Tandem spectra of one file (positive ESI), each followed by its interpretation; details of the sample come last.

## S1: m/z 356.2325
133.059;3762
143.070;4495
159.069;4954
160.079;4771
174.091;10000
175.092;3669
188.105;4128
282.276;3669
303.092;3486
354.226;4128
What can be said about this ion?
Ion formula probably C21H30N3O2+. Much of the strong signal is not assigned to this ion. Retention 5.6 min.

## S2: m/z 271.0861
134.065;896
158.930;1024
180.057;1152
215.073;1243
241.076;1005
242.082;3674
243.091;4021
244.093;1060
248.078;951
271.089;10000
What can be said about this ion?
Ion formula probably C18H11N2O+. Retention 5.8 min.

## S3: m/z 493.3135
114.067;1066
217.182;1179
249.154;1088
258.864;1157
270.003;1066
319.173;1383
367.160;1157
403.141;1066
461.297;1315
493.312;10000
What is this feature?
Ion formula probably C26H46NaO7+. The call may need more than this one scan. Retention 6.0 min.

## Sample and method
Acquired on: maXis
Run details: run type: standard; material: natural product library compound MLS000697730; method: Bruker maXis qTOF, positive ESI, C18 reversed phase LC-MS/MS
Data set: NIH Natural Products Library
